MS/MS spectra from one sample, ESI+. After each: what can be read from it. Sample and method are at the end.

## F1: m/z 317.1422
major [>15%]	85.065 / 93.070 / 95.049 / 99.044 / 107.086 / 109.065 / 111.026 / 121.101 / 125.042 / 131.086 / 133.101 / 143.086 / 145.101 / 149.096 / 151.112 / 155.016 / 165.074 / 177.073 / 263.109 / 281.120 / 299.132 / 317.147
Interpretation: Candidate ion formulas, none certain: C15H25O5S+, score 0.80. If C15H25O5S+: peaks explained: 299.132 C15H23O4S+, 281.120 C15H21O3S+, 263.109 C15H19O2S+, 165.074 C10H13S+, 155.016 C7H7O2S+, 151.112 C10H15O+, 145.101 C11H13+, 143.086 C11H11+, 131.086 C10H11+, 125.042 C7H9S+, 111.026 C6H7S+, 109.065 C7H9O+, 107.086 C8H11+, 99.044 C5H7O2+, 95.049 C6H7O+, 93.070 C7H9+, 85.065 C5H9O+. Neutral losses: H2O to 299.132, 2 H2O to 281.120. Eluted at 3.9 min.

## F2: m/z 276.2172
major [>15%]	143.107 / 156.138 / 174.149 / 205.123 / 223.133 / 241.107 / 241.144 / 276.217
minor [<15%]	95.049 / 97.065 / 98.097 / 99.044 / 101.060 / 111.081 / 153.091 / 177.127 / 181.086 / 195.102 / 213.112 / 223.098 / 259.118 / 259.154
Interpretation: Best ion formula, uncertain: C14H30NO4+. A better scan would help confirm this. Eluted at 3.9 min.
Assigned peaks: 95.049: C6H7O+ (C8H23NO3 lost) | 97.065: C6H9O+ (C8H21NO3 lost) | 98.097: C6H12N+ (C8H18O4 lost) | 99.044: C5H7O2+ (C9H23NO2 lost) | 101.060: C5H9O2+ (C9H21NO2 lost) | 111.081: C7H11O+ (C7H19NO3 lost) | 143.107: C8H15O2+ (C6H15NO2 lost) | 156.138: C9H18NO+ (C5H12O3 lost) | 174.149: C9H20NO2+ (C5H10O2 lost) | 177.127: C12H17O+ (C2H13NO3 lost) | 276.217: C14H30NO4+ (precursor)

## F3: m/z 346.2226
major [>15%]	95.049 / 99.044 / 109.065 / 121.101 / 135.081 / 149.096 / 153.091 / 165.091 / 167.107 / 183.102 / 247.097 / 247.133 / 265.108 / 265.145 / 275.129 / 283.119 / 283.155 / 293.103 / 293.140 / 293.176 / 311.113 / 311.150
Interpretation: Ion C17H32NO6+, likely [M+NH4]+ of C17H28O6; structure open. Eluted at 4.0 min.
Assigned peaks: 95.049: C6H7O+ | 99.044: C5H7O2+ | 109.065: C7H9O+ | 135.081: C9H11O+ | 153.091: C9H13O2+ (C8H19NO4 lost) | 165.091: C10H13O2+ (C7H19NO4 lost) | 167.107: C10H15O2+ (C7H17NO4 lost) | 183.102: C10H15O3+ (C7H17NO3 lost) | 247.133: C15H19O3+ (C2H13NO3 lost) | 283.155: C15H23O5+ (C2H9NO lost) | 293.176: C17H25O4+ (2 H2O + NH3 lost)

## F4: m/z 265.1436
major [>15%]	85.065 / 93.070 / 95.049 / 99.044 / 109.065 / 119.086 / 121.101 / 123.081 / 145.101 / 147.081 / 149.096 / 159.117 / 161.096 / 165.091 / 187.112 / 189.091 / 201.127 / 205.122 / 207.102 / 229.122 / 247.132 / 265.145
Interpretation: Neutral losses: 2 H2O to 229.122, C2H4O2 to 205.122, CH2O2 + H2O to 201.127, C6H10O4 to 119.086. Low-mass fragments fit 165.091 C10H13O2+, 159.117 C12H15+, 145.101 C11H13+, 119.086 C9H11+, 109.065 C7H9O+, 99.044 C5H7O2+, 95.049 C6H7O+, 93.070 C7H9+, 85.065 C5H9O+. Eluted at 4.0 min.

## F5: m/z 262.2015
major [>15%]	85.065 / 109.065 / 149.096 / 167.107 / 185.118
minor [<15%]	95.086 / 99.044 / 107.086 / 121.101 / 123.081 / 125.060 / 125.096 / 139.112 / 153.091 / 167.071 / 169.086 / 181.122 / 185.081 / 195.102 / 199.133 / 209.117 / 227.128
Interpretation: Ion C13H28NO4+, likely [M+NH4]+ of C13H24O4; structure open. Eluted at 4.1 min.
Assigned peaks: 85.065: C5H9O+ (C8H19NO3 lost) | 95.086: C7H11+ (C6H17NO4 lost) | 99.044: C5H7O2+ (C8H21NO2 lost) | 107.086: C8H11+ (C5H17NO4 lost) | 109.065: C7H9O+ (C6H19NO3 lost) | 125.060: C7H9O2+ (C6H19NO2 lost) | 125.096: C8H13O+ (C5H15NO3 lost) | 139.112: C9H15O+ (C4H13NO3 lost) | 167.107: C10H15O2+ (C3H13NO2 lost) | 181.122: C11H17O2+ (C2H11NO2 lost) | 185.118: C10H17O3+ (C3H11NO lost) | 199.133: C11H19O3+ (C2H9NO lost)

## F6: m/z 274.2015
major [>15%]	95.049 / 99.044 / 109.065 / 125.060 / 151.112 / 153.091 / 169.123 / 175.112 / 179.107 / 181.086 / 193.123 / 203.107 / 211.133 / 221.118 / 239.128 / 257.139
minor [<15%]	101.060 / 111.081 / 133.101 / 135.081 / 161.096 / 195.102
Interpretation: Ion formula C14H28NO4+; adduct and structure open. Eluted at 4.1 min.
Assigned peaks: 95.049: C6H7O+ (C8H21NO3 lost) | 99.044: C5H7O2+ (C9H21NO2 lost) | 101.060: C5H9O2+ (C9H19NO2 lost) | 109.065: C7H9O+ (C7H19NO3 lost) | 111.081: C7H11O+ (C7H17NO3 lost) | 125.060: C7H9O2+ (C7H19NO2 lost) | 135.081: C9H11O+ (C5H17NO3 lost) | 161.096: C11H13O+ (C3H15NO3 lost) | 169.123: C10H17O2+ (C4H11NO2 lost) | 175.112: C12H15O+ (C2H13NO3 lost) | 179.107: C11H15O2+ (C3H13NO2 lost) | 193.123: C12H17O2+ (C2H11NO2 lost) | 211.133: C12H19O3+ (C2H9NO lost)

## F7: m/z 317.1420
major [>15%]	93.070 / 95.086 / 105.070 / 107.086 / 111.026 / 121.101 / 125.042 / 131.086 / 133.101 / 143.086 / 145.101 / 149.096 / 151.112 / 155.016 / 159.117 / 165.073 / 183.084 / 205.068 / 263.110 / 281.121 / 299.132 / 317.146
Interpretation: Candidate ion formulas, none certain: C15H25O5S+, score 0.89. If C15H25O5S+: assigned ions: 299.132 C15H23O4S+, 281.121 C15H21O3S+, 263.110 C15H19O2S+, 205.068 C12H13OS+, 183.084 C10H15OS+, 165.073 C10H13S+, 159.117 C12H15+, 155.016 C7H7O2S+, 151.112 C10H15O+, 145.101 C11H13+, 143.086 C11H11+, 131.086 C10H11+, 125.042 C7H9S+, 111.026 C6H7S+, 107.086 C8H11+, 105.070 C8H9+, 95.086 C7H11+, 93.070 C7H9+. Neutral losses: H2O to 299.132, 2 H2O to 281.121, 3 H2O to 263.110. Eluted at 4.1 min.

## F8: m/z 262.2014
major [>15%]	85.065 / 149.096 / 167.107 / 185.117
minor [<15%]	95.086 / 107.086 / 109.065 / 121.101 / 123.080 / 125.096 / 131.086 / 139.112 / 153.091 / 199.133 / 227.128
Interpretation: Ion C13H28NO4+, likely [M+NH4]+ of C13H24O4; structure open. Eluted at 4.2 min.
Assigned peaks: 85.065: C5H9O+ (C8H19NO3 lost) | 95.086: C7H11+ (C6H17NO4 lost) | 107.086: C8H11+ (C5H17NO4 lost) | 109.065: C7H9O+ (C6H19NO3 lost) | 125.096: C8H13O+ (C5H15NO3 lost) | 131.086: C10H11+ (C3H17NO4 lost) | 139.112: C9H15O+ (C4H13NO3 lost) | 167.107: C10H15O2+ (C3H13NO2 lost) | 185.117: C10H17O3+ (C3H11NO lost) | 199.133: C11H19O3+ (C2H9NO lost)

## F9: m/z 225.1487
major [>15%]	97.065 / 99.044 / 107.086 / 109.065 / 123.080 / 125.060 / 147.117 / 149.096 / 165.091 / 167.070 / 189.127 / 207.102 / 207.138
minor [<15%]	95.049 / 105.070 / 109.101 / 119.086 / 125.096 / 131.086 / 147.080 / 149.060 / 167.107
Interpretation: Ion C13H21O3+, likely [M+H]+ of C13H20O3; structure open. Eluted at 4.3 min.
Assigned peaks: 95.049: C6H7O+ (C7H14O2 lost) | 97.065: C6H9O+ (C7H12O2 lost) | 99.044: C5H7O2+ (C8H14O lost) | 105.070: C8H9+ (C5H12O3 lost) | 107.086: C8H11+ (C5H10O3 lost) | 109.065: C7H9O+ (C6H12O2 lost) | 109.101: C8H13+ (C5H8O3 lost) | 119.086: C9H11+ (C4H10O3 lost) | 125.060: C7H9O2+ (C6H12O lost) | 125.096: C8H13O+ (C5H8O2 lost) | 131.086: C10H11+ (C3H10O3 lost) | 147.080: C10H11O+ (C3H10O2 lost) | 147.117: C11H15+ (C2H6O3 lost) | 165.091: C10H13O2+ (C3H8O lost) | 167.070: C9H11O3+ (C4H10 lost) | 167.107: C10H15O2+ (C3H6O lost) | 189.127: C13H17O+ (2 H2O lost) | 207.138: C13H19O2+ (H2O lost)

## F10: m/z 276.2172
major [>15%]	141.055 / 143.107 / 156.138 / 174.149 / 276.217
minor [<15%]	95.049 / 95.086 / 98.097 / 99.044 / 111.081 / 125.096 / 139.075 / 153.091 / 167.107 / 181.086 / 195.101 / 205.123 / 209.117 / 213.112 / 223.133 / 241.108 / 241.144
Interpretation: Best ion formula, uncertain: C14H30NO4+. Eluted at 4.3 min.
Assigned peaks: 95.049: C6H7O+ (C8H23NO3 lost) | 95.086: C7H11+ (C7H19NO4 lost) | 98.097: C6H12N+ (C8H18O4 lost) | 99.044: C5H7O2+ (C9H23NO2 lost) | 111.081: C7H11O+ (C7H19NO3 lost) | 125.096: C8H13O+ (C6H17NO3 lost) | 139.075: C8H11O2+ (C6H19NO2 lost) | 141.055: C7H9O3+ (C7H21NO lost) | 143.107: C8H15O2+ (C6H15NO2 lost) | 156.138: C9H18NO+ (C5H12O3 lost) | 174.149: C9H20NO2+ (C5H10O2 lost) | 276.217: C14H30NO4+ (precursor)

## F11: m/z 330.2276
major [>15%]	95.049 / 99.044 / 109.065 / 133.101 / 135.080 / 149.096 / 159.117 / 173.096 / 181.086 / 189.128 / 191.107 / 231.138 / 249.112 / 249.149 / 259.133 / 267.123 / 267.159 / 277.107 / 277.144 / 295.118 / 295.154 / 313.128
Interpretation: Ion C17H32NO5+, likely [M+NH4]+ of C17H28O5; structure open. Eluted at 4.4 min.
Assigned peaks: 95.049: C6H7O+ | 99.044: C5H7O2+ | 109.065: C7H9O+ | 135.080: C9H11O+ (C8H21NO4 lost) | 159.117: C12H15+ (C5H17NO5 lost) | 173.096: C12H13O+ (C5H19NO4 lost) | 181.086: C10H13O3+ (C7H19NO2 lost) | 231.138: C15H19O2+ (C2H13NO3 lost) | 249.149: C15H21O3+ (C2H11NO2 lost) | 267.159: C15H23O4+ (C2H9NO lost)

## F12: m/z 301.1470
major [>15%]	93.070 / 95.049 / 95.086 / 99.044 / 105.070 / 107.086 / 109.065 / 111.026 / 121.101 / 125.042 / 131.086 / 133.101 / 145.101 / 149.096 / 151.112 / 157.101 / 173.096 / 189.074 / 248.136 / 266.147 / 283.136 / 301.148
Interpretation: Candidate ion formulas, none certain: C15H25O4S+, score 0.89. If C15H25O4S+: peaks explained: 283.136 C15H23O3S+, 189.074 C12H13S+, 173.096 C12H13O+, 157.101 C12H13+, 151.112 C10H15O+, 145.101 C11H13+, 131.086 C10H11+, 125.042 C7H9S+, 111.026 C6H7S+, 109.065 C7H9O+, 107.086 C8H11+, 105.070 C8H9+, 99.044 C5H7O2+, 95.086 C7H11+, 95.049 C6H7O+, 93.070 C7H9+. Neutral losses: H2O to 283.136. Eluted at 4.5 min.

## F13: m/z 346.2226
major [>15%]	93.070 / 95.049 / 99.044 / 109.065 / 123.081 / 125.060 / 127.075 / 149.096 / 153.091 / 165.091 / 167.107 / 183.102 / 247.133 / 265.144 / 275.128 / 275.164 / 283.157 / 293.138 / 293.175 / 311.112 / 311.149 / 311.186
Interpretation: Ion C17H32NO6+, likely [M+NH4]+ of C17H28O6; structure open. Eluted at 4.5 min.
Assigned peaks: 93.070: C7H9+ | 95.049: C6H7O+ | 99.044: C5H7O2+ | 109.065: C7H9O+ | 125.060: C7H9O2+ | 127.075: C7H11O2+ | 153.091: C9H13O2+ (C8H19NO4 lost) | 165.091: C10H13O2+ (C7H19NO4 lost) | 167.107: C10H15O2+ (C7H17NO4 lost) | 183.102: C10H15O3+ (C7H17NO3 lost) | 247.133: C15H19O3+ (C2H13NO3 lost) | 265.144: C15H21O4+ (C2H11NO2 lost) | 275.164: C17H23O3+ (H9NO3 lost) | 293.175: C17H25O4+ (2 H2O + NH3 lost) | 311.186: C17H27O5+ (H2O + NH3 lost)

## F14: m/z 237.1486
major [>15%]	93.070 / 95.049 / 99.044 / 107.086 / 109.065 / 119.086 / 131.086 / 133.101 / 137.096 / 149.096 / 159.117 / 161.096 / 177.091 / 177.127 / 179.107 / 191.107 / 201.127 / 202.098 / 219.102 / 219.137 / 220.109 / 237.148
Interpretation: Ion C14H21O3+, likely [M+H]+ of C14H20O3; structure open. Eluted at 4.5 min.
Assigned peaks: 93.070: C7H9+ (C7H12O3 lost) | 95.049: C6H7O+ (C8H14O2 lost) | 99.044: C5H7O2+ (C9H14O lost) | 107.086: C8H11+ (C6H10O3 lost) | 109.065: C7H9O+ (C7H12O2 lost) | 119.086: C9H11+ (C5H10O3 lost) | 131.086: C10H11+ (C4H10O3 lost) | 137.096: C9H13O+ (C5H8O2 lost) | 159.117: C12H15+ (C2H6O3 lost) | 161.096: C11H13O+ (C3H8O2 lost) | 177.091: C11H13O2+ (C3H8O lost) | 177.127: C12H17O+ (C2H4O2 lost) | 179.107: C11H15O2+ (C3H6O lost) | 191.107: C12H15O2+ (C2H6O lost) | 201.127: C14H17O+ (2 H2O lost) | 219.137: C14H19O2+ (H2O lost) | 237.148: C14H21O3+ (precursor)
Candidates for C14H20O3 [M+H]+, with the chance of each: CC(=O)C=C(C)C12OOC(C=C1C)CC2(C)C, p=42% | 6-[3-[(E)-5-oxohex-3-enyl]oxiran-2-yl]hex-3-en-2-one, CC(=O)C=CCCC1OC1CCC=CC(C)=O, p=8% | CC(=O)C=C(C)C12OC1(C)C1OC1CC2(C)C, p=7% | something else, p=43%

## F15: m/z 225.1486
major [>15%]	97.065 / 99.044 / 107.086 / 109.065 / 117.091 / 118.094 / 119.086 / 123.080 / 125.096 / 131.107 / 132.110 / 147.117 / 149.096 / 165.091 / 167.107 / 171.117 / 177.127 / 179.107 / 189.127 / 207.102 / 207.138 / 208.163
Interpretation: Ion C13H21O3+, likely [M+H]+ of C13H20O3; structure open. Eluted at 4.6 min.
Assigned peaks: 97.065: C6H9O+ (C7H12O2 lost) | 99.044: C5H7O2+ (C8H14O lost) | 107.086: C8H11+ (C5H10O3 lost) | 109.065: C7H9O+ (C6H12O2 lost) | 117.091: C6H13O2+ (C7H8O lost) | 119.086: C9H11+ (C4H10O3 lost) | 125.096: C8H13O+ (C5H8O2 lost) | 131.107: C7H15O2+ (C6H6O lost) | 147.117: C11H15+ (C2H6O3 lost) | 165.091: C10H13O2+ (C3H8O lost) | 167.107: C10H15O2+ (C3H6O lost) | 171.117: C13H15+ (3 H2O lost) | 177.127: C12H17O+ (CH4O2 lost) | 179.107: C11H15O2+ (C2H6O lost) | 189.127: C13H17O+ (2 H2O lost) | 207.138: C13H19O2+ (H2O lost)

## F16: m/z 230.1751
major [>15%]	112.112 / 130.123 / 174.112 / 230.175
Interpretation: Likely Icaridin, CCC(C)OC(=O)N1CCCCC1CCO (C12H23NO3, [M+H]+). Likely class: Piperidines. Eluted at 4.6 min.
Assigned peaks: 112.112: C7H14N+ (C5H10O3 lost) | 130.123: C7H16NO+ (*N1CCCCC1CCO) | 174.112: C8H16NO3+ (*OC(=O)N1CCCCC1CCO) | 230.175: C12H24NO3+ (precursor)
Candidates for C12H23NO3 [M+H]+, with the chance of each: Icaridin, CCC(C)OC(=O)N1CCCCC1CCO, p=81% | something else, p=19%

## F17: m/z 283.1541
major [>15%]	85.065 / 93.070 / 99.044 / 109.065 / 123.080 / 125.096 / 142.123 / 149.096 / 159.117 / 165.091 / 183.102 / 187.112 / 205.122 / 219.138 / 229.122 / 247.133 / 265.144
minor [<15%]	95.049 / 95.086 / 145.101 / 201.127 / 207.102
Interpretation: Ion C15H23O5+, likely [M+H]+ of C15H22O5; structure open. Eluted at 4.7 min.
Assigned peaks: 85.065: C5H9O+ (C10H14O4 lost) | 93.070: C7H9+ (C8H14O5 lost) | 95.049: C6H7O+ (C9H16O4 lost) | 95.086: C7H11+ (C8H12O5 lost) | 99.044: C5H7O2+ (C10H16O3 lost) | 109.065: C7H9O+ (C8H14O4 lost) | 125.096: C8H13O+ (C7H10O4 lost) | 145.101: C11H13+ (C4H10O5 lost) | 159.117: C12H15+ (C3H8O5 lost) | 165.091: C10H13O2+ (C5H10O3 lost) | 183.102: C10H15O3+ (C5H8O2 lost) | 187.112: C13H15O+ (C2H8O4 lost) | 201.127: C14H17O+ (CH6O4 lost) | 205.122: C13H17O2+ (C2H6O3 lost) | 207.102: C12H15O3+ (C3H8O2 lost) | 219.138: C14H19O2+ (CH2O2 + H2O lost) | 229.122: C15H17O2+ (3 H2O lost) | 247.133: C15H19O3+ (2 H2O lost) | 265.144: C15H21O4+ (H2O lost)
Candidates for C15H22O5 [M+H]+, with the chance of each: artemisinin, CC1CCC2C(C)C(=O)OC3OC4(C)CCC1C32OO4, p=24% | CCC1C(=O)OC2OC3(C)CCC4CCCC1C42OO3, p=7% | CC1COC2OC3(C)CCC4C(C)C(=O)CC1C24OO3, p=6% | CC1CCC2CC(=O)OC3(C)OC4(C)CCC1C23OO4, p=6% | CC12CC3OC4CCC(=O)OC4CC3OC1CCCO2, p=5% | something else, p=52%

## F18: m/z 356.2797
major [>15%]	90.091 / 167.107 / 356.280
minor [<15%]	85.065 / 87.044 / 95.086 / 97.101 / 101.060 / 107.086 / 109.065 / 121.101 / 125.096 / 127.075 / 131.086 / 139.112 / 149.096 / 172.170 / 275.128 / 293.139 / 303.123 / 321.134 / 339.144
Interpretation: Best ion formula, uncertain: C20H38NO4+. Eluted at 4.7 min.
Assigned peaks: 85.065: C5H9O+ | 87.044: C4H7O2+ | 90.091: C4H12NO+ | 95.086: C7H11+ | 97.101: C7H13+ | 101.060: C5H9O2+ | 107.086: C8H11+ | 109.065: C7H9O+ | 125.096: C8H13O+ | 127.075: C7H11O2+ | 131.086: C10H11+ | 139.112: C9H15O+ | 167.107: C10H15O2+ (C10H23NO2 lost) | 172.170: C10H22NO+ (C10H16O3 lost) | 356.280: C20H38NO4+ (precursor)

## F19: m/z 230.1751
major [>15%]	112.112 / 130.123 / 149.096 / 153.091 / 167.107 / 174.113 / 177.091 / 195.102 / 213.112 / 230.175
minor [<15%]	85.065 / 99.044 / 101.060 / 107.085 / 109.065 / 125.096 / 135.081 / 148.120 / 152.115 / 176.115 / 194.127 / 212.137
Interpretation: Tentatively Icaridin, CCC(C)OC(=O)N1CCCCC1CCO or a related isomer (C12H23NO3, [M+H]+). Eluted at 4.7 min.
Assigned peaks: 85.065: C5H9O+ (C7H15NO2 lost) | 99.044: C5H7O2+ (C7H17NO lost) | 101.060: C5H9O2+ (C7H15NO lost) | 107.085: C8H11+ (C4H13NO3 lost) | 109.065: C7H9O+ (C5H15NO2 lost) | 112.112: C7H14N+ (C5H10O3 lost) | 125.096: C8H13O+ (C4H11NO2 lost) | 130.123: C7H16NO+ (C5H8O2 lost) | 135.081: C9H11O+ (C3H13NO2 lost) | 153.091: C9H13O2+ (C3H11NO lost) | 167.107: C10H15O2+ (C2H9NO lost) | 174.113: C8H16NO3+ (C4H8 lost) | 230.175: C12H24NO3+ (precursor)

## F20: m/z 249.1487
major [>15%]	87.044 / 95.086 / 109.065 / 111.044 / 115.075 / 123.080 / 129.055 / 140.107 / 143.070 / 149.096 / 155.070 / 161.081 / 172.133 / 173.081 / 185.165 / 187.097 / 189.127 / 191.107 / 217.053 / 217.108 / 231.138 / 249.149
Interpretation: Ion C15H21O3+, likely [M+H]+ of C15H20O3; structure open. Eluted at 4.9 min.
Assigned peaks: 87.044: C4H7O2+ (C11H14O lost) | 95.086: C7H11+ (C8H10O3 lost) | 109.065: C7H9O+ (C8H12O2 lost) | 111.044: C6H7O2+ (C9H14O lost) | 115.075: C6H11O2+ (C9H10O lost) | 129.055: C6H9O3+ (C9H12 lost) | 143.070: C7H11O3+ (C8H10 lost) | 155.070: C8H11O3+ (C7H10 lost) | 189.127: C13H17O+ (C2H4O2 lost) | 191.107: C12H15O2+ (C3H6O lost) | 231.138: C15H19O2+ (H2O lost) | 249.149: C15H21O3+ (precursor)

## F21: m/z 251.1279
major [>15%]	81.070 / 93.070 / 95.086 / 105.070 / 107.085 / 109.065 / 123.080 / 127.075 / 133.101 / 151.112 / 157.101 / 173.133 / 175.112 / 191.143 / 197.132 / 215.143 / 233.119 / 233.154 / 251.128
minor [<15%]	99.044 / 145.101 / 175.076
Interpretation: Ion formula C14H19O4+; adduct and structure open. Eluted at 4.9 min.
Assigned peaks: 81.070: C6H9+ (C8H10O4 lost) | 93.070: C7H9+ (C7H10O4 lost) | 95.086: C7H11+ (C7H8O4 lost) | 99.044: C5H7O2+ (C9H12O2 lost) | 105.070: C8H9+ (C6H10O4 lost) | 107.085: C8H11+ (C6H8O4 lost) | 109.065: C7H9O+ (C7H10O3 lost) | 127.075: C7H11O2+ (C7H8O2 lost) | 145.101: C11H13+ (C3H6O4 lost) | 151.112: C10H15O+ (C4H4O3 lost) | 157.101: C12H13+ (C2H6O4 lost) | 173.133: C13H17+ (CH2O4 lost) | 175.076: C11H11O2+ (C3H8O2 lost) | 175.112: C12H15O+ (C2H4O3 lost) | 251.128: C14H19O4+ (precursor)

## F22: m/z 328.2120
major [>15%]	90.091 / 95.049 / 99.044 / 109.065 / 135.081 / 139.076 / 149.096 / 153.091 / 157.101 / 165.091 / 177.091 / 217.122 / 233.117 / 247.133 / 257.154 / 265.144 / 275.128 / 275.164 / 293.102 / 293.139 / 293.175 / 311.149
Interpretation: Best ion formula, uncertain: C17H30NO5+. Eluted at 4.9 min.
Assigned peaks: 95.049: C6H7O+ | 99.044: C5H7O2+ | 109.065: C7H9O+ | 135.081: C9H11O+ (C8H19NO4 lost) | 139.076: C8H11O2+ (C9H19NO3 lost) | 153.091: C9H13O2+ (C8H17NO3 lost) | 157.101: C12H13+ (C5H17NO5 lost) | 165.091: C10H13O2+ (C7H17NO3 lost) | 177.091: C11H13O2+ (C6H17NO3 lost) | 217.122: C14H17O2+ (C3H13NO3 lost) | 233.117: C14H17O3+ (C3H13NO2 lost) | 247.133: C15H19O3+ (C2H11NO2 lost) | 257.154: C17H21O2+ (H9NO3 lost) | 265.144: C15H21O4+ (C2H9NO lost) | 275.164: C17H23O3+ (2 H2O + NH3 lost) | 293.175: C17H25O4+ (H2O + NH3 lost)

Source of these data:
Source given for the study: environmental samples
Mass spectrometer: Q Exactive
Study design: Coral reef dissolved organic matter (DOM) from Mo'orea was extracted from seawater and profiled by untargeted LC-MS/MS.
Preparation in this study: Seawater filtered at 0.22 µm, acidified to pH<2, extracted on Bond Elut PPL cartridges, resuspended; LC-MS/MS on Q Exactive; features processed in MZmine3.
Setting: coral reef, Mo'orea
Material: seawater DOM (PPL extract)
Method: Q Exactive LC-MS/MS, PPL extract
Dataset: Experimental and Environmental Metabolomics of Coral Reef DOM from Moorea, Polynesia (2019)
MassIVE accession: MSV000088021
